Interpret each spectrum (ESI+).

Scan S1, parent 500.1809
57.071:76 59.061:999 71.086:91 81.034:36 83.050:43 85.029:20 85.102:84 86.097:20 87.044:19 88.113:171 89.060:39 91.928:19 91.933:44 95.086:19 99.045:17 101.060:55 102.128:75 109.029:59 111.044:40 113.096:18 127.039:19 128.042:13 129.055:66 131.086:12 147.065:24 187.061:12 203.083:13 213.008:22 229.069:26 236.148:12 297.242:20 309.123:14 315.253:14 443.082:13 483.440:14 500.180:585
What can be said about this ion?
By mass alone: 102.128 C6H16N+, 88.113 C5H14N+, 85.102 C6H13+, 71.086 C5H11+, 59.061 C2H7N2+, 57.071 C4H9+. Retention 1.9 min.

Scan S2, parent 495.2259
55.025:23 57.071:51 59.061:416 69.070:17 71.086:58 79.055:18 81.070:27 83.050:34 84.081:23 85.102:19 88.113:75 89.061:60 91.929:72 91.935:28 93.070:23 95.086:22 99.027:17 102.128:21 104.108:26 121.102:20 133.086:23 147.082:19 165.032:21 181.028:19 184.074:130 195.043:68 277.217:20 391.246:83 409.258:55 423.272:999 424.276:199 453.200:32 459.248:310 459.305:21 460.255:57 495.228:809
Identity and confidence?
By mass alone: 89.061 C4H9O2+, 88.113 C5H14N+, 71.086 C5H11+, 59.061 C2H7N2+, 57.071 C4H9+. Retention 2.6 min.

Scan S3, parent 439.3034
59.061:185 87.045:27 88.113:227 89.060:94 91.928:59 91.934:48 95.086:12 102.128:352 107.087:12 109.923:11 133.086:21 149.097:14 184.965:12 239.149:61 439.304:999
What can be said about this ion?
By mass alone: 102.128 C6H16N+, 89.060 C4H9O2+, 88.113 C5H14N+, 87.045 C4H7O2+, 59.061 C2H7N2+. Retention 2.9 min.

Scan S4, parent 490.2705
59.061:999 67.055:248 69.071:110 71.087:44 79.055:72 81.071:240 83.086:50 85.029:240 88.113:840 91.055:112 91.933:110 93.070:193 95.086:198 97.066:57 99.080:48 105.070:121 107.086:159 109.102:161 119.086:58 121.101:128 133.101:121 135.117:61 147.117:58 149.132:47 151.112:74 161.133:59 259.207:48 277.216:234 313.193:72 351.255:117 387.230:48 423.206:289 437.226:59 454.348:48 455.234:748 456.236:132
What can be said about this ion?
Candidate ion formulas, none certain: C29H36N3O4+ (93% of fragment height). Losses from the precursor: H2O + NH3 to 455.234. By mass alone: 161.133 C12H17+, 147.117 C11H15+, 135.117 C10H15+, 133.101 C10H13+, 121.101 C9H13+, 119.086 C9H11+, 109.102 C8H13+, 107.086 C8H11+, 105.070 C8H9+, 95.086 C7H11+, 93.070 C7H9+, 91.055 C7H7+, 88.113 C5H14N+, 85.029 C4H5O2+, 81.071 C6H9+, 79.055 C6H7+, 69.071 C5H9+, 67.055 C5H7+, 59.061 C2H7N2+. Retention 2.7 min.

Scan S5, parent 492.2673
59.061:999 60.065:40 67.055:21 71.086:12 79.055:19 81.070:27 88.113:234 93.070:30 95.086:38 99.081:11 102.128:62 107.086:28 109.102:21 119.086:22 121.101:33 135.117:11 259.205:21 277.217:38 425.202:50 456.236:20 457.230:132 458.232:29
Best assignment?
Losses from the precursor: H2O + NH3 to 457.230. By mass alone: 102.128 C6H16N+, 88.113 C5H14N+, 59.061 C2H7N2+. Retention 2.6 min.

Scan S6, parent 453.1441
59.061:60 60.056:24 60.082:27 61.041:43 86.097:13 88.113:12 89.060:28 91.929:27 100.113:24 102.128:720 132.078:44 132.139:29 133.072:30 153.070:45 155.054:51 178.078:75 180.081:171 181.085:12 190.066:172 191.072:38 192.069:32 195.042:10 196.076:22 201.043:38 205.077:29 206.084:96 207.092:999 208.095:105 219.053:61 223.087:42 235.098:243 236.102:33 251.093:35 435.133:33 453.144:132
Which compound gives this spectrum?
C22H22ClN6O3+; most likely C22H21ClN6O3 as [M+H]+. No structure assigned. Confidence 0.88. Retention 1.7 min.
Structure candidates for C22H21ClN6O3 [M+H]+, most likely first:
  CC(O)CCc1nc(Cl)c(C(=O)O)n1Cc1ccc(-c2ccccc2-c2nn[nH]n2)cc1 (in silico): 0.09
  CCCC(O)c1nc(Cl)c(C(=O)O)n1Cc1ccc(-c2ccccc2-c2nn[nH]n2)cc1 (in silico): 0.03
  not listed: 0.88
Assigned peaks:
  m/z 59.061 C2H7N2+
  m/z 132.078 C4H10N3O2+
  m/z 153.070 C12H9+
  m/z 180.081 C13H10N+
  m/z 190.066 C14H8N+
  m/z 207.092 C14H11N2+
  m/z 453.144 precursor

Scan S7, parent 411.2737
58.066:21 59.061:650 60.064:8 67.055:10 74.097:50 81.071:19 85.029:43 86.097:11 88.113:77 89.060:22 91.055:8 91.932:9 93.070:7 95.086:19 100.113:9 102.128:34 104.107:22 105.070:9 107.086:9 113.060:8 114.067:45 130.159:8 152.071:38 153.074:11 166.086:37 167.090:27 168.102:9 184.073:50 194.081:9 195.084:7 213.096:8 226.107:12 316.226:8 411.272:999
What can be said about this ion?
Ion formula probably C22H36N4NaO2+. This ion alone may not settle the call. Confidence 0.62. Retention 1.9 min.
Assigned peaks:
  m/z 59.061 C2H7N2+
  m/z 74.097 C4H12N+
  m/z 85.029 C4H5O2+
  m/z 88.113 C5H14N+
  m/z 102.128 C6H16N+
  m/z 114.067 C4H8N3O+
  m/z 152.071 C8H10NO2+
  m/z 411.272 precursor

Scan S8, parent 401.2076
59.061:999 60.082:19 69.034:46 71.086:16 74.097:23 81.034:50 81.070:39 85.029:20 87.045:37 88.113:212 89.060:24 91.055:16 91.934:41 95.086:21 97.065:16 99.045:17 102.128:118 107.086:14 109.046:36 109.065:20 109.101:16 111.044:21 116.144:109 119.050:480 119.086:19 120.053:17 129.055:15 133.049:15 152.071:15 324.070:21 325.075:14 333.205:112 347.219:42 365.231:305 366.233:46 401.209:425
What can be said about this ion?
Losses from the precursor: HCl to 365.231. By mass alone: 116.144 C7H18N+, 102.128 C6H16N+, 88.113 C5H14N+, 59.061 C2H7N2+. Retention 1.9 min.

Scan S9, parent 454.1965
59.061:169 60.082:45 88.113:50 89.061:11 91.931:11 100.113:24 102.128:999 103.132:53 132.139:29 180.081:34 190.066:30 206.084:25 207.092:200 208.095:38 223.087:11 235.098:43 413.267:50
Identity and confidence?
Candidate ion formulas, none certain: C24H28N3O6+ (87% of fragment height). By mass alone: 102.128 C6H16N+, 88.113 C5H14N+, 59.061 C2H7N2+. Retention 1.8 min.

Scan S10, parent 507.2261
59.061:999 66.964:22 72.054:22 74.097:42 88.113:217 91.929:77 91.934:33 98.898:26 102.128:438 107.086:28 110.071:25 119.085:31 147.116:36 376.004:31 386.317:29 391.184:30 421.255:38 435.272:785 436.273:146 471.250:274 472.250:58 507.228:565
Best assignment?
Losses from the precursor: HCl to 471.250. By mass alone: 102.128 C6H16N+, 88.113 C5H14N+, 59.061 C2H7N2+. Retention 2.6 min.

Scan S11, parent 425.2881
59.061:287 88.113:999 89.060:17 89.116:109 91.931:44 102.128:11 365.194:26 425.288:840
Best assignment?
By mass alone: 88.113 C5H14N+, 59.061 C2H7N2+. Retention 2.5 min.

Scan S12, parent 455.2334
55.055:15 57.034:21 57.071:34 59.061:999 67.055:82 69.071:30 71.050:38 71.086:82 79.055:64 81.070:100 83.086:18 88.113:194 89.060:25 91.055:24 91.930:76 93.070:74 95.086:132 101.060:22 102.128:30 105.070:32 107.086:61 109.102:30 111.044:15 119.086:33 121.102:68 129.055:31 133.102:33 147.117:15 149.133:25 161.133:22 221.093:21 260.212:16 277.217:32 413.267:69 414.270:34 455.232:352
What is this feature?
Candidate ion formulas, none certain: C29H31N2O3+ (87% of fragment height). By mass alone: 121.102 C9H13+, 107.086 C8H11+, 95.086 C7H11+, 93.070 C7H9+, 88.113 C5H14N+, 81.070 C6H9+, 79.055 C6H7+, 71.086 C5H11+, 67.055 C5H7+, 59.061 C2H7N2+. Retention 2.6 min.

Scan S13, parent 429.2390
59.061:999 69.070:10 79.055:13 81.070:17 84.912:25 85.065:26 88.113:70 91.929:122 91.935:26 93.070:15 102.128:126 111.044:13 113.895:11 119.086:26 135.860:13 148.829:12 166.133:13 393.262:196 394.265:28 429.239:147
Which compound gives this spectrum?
Candidate ion formulas, none certain: C24H33N2O5+ (59% of fragment height). By mass alone: 102.128 C6H16N+, 88.113 C5H14N+, 59.061 C2H7N2+. Retention 2.8 min.

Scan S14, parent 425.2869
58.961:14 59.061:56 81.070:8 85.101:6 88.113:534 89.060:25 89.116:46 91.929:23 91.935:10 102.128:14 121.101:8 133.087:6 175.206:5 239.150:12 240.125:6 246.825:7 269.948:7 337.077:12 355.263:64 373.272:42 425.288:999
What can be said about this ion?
By mass alone: 88.113 C5H14N+, 59.061 C2H7N2+. Retention 2.2 min.

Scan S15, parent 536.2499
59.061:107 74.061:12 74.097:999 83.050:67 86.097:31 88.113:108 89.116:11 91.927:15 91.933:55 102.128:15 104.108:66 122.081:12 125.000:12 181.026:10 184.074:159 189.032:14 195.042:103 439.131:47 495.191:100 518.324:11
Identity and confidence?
By mass alone: 104.108 C5H14NO+, 88.113 C5H14N+, 74.097 C4H12N+, 59.061 C2H7N2+. Retention 2.2 min.

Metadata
Organism: Homo sapiens
Acquired on: Q-Exactive
Study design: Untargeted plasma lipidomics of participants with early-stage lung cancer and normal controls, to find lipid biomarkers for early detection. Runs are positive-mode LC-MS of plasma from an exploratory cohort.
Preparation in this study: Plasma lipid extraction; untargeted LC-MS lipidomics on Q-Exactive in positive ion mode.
Clinical group: early-stage lung cancer
Method: positive mode LC-MS, Q-Exactive
Material: plasma
Study: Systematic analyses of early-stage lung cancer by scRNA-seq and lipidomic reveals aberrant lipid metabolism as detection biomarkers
